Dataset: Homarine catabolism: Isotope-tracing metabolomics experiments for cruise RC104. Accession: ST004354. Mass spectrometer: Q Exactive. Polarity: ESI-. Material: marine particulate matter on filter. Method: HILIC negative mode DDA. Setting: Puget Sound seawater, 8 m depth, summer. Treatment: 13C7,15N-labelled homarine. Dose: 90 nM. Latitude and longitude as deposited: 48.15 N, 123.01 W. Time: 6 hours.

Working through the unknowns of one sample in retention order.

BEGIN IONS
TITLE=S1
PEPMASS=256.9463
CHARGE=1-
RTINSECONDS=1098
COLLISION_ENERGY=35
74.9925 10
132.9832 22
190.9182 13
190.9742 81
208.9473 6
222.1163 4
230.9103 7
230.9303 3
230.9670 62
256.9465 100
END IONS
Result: Reads as inorganic or metal-containing ion.

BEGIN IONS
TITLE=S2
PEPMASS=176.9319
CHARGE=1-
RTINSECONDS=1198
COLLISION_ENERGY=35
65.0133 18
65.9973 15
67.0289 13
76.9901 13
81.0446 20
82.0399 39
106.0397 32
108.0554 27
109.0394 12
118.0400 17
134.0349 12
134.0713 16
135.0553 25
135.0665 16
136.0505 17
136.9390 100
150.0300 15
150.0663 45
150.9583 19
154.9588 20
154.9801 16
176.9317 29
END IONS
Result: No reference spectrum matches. No confident formula.

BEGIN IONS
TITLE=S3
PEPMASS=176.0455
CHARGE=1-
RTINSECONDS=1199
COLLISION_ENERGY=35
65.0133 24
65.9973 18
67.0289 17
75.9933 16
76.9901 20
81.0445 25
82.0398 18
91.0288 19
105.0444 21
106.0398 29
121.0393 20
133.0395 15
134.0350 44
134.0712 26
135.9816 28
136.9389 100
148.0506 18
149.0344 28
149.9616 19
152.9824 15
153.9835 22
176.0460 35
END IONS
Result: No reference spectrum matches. No confident formula. Precursor loses C2H2O to 134.0350. The spectrum may be mixed.

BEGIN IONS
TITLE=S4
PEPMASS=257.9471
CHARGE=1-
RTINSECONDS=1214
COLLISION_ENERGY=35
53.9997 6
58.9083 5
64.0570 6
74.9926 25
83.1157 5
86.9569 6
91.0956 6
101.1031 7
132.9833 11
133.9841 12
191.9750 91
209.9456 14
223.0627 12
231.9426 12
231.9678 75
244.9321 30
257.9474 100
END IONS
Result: Reads as inorganic or metal-containing ion.

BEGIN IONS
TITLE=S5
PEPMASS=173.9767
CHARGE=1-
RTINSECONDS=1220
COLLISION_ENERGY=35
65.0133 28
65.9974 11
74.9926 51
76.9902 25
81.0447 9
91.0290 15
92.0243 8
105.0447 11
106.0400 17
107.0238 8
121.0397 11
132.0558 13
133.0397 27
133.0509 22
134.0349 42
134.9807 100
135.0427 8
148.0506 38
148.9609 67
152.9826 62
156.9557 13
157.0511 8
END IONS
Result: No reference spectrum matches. No confident formula. The spectrum may be mixed.

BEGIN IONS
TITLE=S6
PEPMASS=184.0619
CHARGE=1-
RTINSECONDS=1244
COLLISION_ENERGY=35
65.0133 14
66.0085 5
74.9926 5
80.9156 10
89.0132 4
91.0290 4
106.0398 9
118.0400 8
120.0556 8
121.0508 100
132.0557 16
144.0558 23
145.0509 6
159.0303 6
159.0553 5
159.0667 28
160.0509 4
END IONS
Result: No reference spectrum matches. Ranked ion formulas (unconfirmed): C8H10NO4- (score 0.17, explains 26%).

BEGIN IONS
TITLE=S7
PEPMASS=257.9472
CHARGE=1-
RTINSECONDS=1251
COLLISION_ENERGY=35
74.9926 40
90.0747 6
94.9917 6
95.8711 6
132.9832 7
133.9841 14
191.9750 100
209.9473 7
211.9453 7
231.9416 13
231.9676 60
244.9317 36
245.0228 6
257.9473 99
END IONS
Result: Reads as inorganic or metal-containing ion.

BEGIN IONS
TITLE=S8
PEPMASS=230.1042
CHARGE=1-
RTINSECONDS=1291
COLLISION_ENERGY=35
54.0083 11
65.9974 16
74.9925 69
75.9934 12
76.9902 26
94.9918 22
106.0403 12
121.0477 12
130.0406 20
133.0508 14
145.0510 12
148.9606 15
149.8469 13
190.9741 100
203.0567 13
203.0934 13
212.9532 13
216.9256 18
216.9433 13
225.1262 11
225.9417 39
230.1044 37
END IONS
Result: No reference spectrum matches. No confident formula. Precursor loses HCN to 203.0934. Fragments with one fitting formula: 145.0510 C6H9O4-.

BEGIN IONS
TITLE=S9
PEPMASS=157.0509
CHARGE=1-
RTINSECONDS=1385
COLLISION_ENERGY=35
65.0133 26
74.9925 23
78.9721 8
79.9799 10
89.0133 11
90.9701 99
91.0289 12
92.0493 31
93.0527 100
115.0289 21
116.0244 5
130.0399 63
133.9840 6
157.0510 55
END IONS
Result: Best ion formula, uncertain: C7H9O4-. This ion alone may not settle the call. Much of the strong signal is not assigned to this ion. The spectrum may be mixed.

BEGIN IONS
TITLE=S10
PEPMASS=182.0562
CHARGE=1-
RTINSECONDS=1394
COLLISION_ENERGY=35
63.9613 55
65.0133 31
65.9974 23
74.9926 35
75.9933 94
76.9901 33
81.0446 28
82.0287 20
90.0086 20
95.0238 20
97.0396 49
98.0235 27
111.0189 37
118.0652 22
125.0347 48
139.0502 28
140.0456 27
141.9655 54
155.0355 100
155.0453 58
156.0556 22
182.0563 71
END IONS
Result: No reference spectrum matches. No confident formula. Precursor loses HCN to 155.0453, C2H2O to 140.0456, HNCO to 139.0502.

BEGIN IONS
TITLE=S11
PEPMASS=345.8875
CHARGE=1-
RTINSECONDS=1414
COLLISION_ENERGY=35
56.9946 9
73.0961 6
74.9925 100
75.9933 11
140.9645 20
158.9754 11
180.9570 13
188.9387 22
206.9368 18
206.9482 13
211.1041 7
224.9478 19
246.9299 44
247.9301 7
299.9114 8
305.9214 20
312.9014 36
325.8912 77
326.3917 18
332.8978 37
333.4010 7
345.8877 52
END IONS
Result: Reads as inorganic or metal-containing ion.

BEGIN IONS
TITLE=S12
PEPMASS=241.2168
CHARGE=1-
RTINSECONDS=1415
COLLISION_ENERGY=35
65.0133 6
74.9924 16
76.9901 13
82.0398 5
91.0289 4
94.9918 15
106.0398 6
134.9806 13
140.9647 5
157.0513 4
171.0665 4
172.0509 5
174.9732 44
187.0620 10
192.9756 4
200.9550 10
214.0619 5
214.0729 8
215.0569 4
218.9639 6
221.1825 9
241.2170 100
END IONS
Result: Best ion formula, uncertain: C15H29O2-.

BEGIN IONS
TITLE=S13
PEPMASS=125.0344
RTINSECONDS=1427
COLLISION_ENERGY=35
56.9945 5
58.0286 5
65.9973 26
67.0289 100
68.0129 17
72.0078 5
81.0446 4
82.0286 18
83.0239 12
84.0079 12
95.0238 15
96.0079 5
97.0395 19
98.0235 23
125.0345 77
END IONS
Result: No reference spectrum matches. No confident formula. Precursor loses HCN to 98.0235, CO to 97.0395, CH2O to 95.0238, HNCO to 82.0286.

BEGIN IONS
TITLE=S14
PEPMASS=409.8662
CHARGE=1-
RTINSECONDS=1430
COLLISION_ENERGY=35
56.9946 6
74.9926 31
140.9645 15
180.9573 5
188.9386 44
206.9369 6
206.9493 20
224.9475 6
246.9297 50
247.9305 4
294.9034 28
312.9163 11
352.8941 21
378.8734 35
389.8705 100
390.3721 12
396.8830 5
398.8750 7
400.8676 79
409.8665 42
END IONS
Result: Reads as inorganic or metal-containing ion.

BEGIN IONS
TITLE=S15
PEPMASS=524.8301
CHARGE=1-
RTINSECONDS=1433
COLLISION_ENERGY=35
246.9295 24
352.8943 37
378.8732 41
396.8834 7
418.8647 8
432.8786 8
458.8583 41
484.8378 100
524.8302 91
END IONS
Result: Reads as inorganic or metal-containing ion.

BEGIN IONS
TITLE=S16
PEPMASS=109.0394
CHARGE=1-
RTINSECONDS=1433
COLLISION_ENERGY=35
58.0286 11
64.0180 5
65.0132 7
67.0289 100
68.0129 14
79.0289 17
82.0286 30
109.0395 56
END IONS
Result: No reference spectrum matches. No confident formula. Precursor loses HCN to 82.0286, CH2O to 79.0289, C2H2O to 67.0289.

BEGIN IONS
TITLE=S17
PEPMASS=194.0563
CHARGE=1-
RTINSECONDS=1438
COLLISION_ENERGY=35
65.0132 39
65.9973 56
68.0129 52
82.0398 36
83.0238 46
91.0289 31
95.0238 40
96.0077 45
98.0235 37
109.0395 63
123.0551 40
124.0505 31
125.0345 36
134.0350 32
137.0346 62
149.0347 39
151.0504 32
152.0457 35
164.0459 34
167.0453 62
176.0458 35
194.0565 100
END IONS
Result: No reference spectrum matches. No confident formula. Precursor loses HCN to 167.0453, C2H2O to 152.0457, CH3NO to 149.0347, C5H7NO3 to 65.0132.

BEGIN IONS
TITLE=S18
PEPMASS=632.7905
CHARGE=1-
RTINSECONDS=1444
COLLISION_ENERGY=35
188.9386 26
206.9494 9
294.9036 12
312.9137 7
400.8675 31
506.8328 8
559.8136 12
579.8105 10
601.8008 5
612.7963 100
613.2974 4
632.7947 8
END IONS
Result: Reads as inorganic or metal-containing ion.

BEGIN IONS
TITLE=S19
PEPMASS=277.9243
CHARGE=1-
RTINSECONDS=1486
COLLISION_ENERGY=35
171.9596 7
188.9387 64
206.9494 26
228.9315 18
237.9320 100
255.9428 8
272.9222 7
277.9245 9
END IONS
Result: Reads as inorganic or metal-containing ion.

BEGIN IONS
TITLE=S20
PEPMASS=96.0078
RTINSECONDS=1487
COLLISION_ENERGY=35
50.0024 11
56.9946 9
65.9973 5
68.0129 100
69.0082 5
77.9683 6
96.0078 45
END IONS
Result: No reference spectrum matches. No confident formula. Precursor loses CO to 68.0129, CH2O2 to 50.0024.

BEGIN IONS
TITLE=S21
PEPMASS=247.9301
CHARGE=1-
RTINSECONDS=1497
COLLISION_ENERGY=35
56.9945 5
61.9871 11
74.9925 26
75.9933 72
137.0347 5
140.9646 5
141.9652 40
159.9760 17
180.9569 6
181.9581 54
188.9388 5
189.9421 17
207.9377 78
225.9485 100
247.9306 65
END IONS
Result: Reads as inorganic or metal-containing ion.
